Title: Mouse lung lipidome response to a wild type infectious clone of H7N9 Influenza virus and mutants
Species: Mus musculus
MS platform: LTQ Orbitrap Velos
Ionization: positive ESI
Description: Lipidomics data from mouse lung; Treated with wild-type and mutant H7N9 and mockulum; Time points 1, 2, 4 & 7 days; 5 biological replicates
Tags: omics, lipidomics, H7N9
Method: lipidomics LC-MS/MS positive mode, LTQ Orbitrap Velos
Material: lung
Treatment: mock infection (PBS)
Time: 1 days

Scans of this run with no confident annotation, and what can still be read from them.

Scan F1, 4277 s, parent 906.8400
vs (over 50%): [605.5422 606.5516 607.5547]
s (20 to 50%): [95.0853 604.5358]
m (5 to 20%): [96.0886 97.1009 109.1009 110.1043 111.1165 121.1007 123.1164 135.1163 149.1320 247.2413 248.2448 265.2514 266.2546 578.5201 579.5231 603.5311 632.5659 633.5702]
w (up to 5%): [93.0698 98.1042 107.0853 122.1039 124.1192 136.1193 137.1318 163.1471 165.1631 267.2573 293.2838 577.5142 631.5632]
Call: Best ion formula, uncertain: C57H110NO6+. The selected precursor is its M+2 isotope peak.

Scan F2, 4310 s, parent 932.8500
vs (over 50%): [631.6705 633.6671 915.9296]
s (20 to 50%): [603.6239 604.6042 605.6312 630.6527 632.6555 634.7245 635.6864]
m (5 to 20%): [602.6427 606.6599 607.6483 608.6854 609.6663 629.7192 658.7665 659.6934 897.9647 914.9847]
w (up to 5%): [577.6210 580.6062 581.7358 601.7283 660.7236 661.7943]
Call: Best ion formula, uncertain: C59H112NO6+. The selected precursor is its M+2 isotope peak.

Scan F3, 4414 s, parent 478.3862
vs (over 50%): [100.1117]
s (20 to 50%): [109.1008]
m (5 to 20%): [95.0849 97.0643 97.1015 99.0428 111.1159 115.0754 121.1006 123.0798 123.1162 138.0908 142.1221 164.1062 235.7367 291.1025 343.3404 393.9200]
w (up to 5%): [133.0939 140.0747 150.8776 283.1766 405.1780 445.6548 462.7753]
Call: Ranked ion formulas (unconfirmed): C29H52NO4+ 0.77. If C29H52NO4+: fragments: 164.1062 C10H14NO+, 142.1221 C8H16NO+, 138.0908 C8H12NO+, 123.1162 C9H15+, 123.0798 C8H11O+, 121.1006 C9H13+, 115.0754 C6H11O2+, 111.1159 C8H15+, 109.1008 C8H13+, 100.1117 C6H14N+, 99.0428 C5H7O2+, 97.1015 C7H13+, 97.0643 C6H9O+, 95.0849 C7H11+. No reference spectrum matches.

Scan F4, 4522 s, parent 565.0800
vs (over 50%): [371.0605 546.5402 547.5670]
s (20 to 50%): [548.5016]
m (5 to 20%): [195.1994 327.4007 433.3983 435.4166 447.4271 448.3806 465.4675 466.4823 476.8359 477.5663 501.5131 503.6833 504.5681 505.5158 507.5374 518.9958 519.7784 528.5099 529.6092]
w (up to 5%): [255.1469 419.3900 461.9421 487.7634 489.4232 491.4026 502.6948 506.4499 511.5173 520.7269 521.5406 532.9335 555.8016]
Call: [M+H]+ of C16H26N2O16P2; a weak lead is dTDP-D-glucose, Cc1cn(C2CC(O)C(COP(=O)(O)OP(=O)(O)OC3OC(CO)C(O)C(O)C3O)O2)c(=O)[nH]c1=O or something close to it. Much of the strong signal is not assigned to this ion.

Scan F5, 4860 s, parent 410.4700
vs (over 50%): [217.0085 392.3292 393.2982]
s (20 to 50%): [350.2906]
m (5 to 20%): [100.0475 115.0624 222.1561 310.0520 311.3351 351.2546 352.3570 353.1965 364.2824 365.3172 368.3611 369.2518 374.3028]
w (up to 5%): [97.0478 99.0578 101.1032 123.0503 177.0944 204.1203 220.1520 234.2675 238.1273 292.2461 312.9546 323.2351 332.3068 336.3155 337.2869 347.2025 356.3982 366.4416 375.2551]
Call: Best ion formula, uncertain: C28H60N+. Much of the strong signal is not assigned to this ion.

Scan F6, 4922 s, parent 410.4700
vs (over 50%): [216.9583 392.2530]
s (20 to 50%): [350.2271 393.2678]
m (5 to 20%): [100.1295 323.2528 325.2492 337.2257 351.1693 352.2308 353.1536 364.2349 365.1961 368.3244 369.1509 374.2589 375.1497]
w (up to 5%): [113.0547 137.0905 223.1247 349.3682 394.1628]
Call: Best ion formula, uncertain: C28H60N+.

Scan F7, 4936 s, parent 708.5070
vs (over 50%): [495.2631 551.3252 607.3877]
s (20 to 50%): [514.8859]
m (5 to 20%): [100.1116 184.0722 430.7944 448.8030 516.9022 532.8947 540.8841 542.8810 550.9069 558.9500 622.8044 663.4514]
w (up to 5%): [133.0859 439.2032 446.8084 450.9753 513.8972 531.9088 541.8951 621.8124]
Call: Losses from the precursor: C2H7N to 663.4514. Low-mass fragments fit 100.1116 C6H14N+. No confident formula. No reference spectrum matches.

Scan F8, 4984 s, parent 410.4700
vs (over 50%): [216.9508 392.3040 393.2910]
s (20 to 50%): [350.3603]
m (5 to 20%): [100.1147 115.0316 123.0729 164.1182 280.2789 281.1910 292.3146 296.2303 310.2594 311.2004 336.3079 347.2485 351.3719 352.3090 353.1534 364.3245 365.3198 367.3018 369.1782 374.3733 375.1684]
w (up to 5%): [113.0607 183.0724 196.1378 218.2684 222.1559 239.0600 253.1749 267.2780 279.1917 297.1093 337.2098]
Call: Best ion formula, uncertain: C28H60N+. Much of the strong signal is not assigned to this ion.

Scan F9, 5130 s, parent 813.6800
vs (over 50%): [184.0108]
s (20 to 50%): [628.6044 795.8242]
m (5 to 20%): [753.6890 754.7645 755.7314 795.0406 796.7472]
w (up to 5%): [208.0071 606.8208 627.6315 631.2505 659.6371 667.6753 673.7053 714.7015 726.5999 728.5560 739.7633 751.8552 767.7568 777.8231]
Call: Best ion formula, uncertain: C47H94N2O6P+. This scan alone may not settle the call.

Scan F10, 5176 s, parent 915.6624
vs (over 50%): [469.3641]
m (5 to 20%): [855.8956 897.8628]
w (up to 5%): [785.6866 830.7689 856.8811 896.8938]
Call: Best ion formula, uncertain: C56H92NaO8+.

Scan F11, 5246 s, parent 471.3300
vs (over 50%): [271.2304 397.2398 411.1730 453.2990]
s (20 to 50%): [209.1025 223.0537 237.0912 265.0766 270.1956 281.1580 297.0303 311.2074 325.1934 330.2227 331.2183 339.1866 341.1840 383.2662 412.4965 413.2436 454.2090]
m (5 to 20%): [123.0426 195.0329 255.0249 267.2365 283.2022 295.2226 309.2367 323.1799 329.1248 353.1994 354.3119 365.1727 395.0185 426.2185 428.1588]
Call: Best ion formula, uncertain: C27H43N4O3+.

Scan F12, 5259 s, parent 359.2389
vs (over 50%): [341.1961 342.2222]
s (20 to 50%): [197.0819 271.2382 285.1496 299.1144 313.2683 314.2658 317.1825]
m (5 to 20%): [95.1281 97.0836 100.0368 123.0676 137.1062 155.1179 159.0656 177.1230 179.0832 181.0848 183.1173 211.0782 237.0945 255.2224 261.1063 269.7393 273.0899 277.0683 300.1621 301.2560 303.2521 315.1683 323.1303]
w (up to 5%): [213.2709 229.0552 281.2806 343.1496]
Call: Low-mass fragments fit 155.1179 C8H15N2O+, 137.1062 C8H13N2+. No confident formula. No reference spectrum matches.

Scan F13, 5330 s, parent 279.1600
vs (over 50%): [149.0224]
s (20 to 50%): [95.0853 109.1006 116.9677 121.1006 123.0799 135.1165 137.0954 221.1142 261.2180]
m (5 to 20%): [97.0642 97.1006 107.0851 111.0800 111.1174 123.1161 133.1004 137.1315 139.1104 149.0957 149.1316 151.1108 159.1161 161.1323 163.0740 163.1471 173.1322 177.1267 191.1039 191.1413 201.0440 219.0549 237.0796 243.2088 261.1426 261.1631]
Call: Low-mass fragments fit 173.1322 C13H17+, 163.1471 C12H19+, 161.1323 C12H17+, 159.1161 C12H15+, 149.1316 C11H17+, 149.0957 C10H13O+, 137.1315 C10H17+, 135.1165 C10H15+, 133.1004 C10H13+, 123.1161 C9H15+, 123.0799 C8H11O+, 121.1006 C9H13+, 111.0800 C7H11O+, 109.1006 C8H13+, 107.0851 C8H11+, 97.1006 C7H13+, 95.0853 C7H11+. Ranked ion formulas (unconfirmed): C13H27O4S+ 0.20. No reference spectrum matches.

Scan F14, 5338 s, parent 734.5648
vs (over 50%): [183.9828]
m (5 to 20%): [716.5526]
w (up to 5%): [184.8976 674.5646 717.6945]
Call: Best ion formula, uncertain: C40H81NO8P+. This scan alone may not settle the call. Much of the strong signal is not assigned to this ion.

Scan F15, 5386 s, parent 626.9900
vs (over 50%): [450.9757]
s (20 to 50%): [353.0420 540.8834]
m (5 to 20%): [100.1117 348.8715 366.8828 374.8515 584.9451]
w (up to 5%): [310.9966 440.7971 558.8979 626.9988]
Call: Reads as inorganic or metal-containing ion.
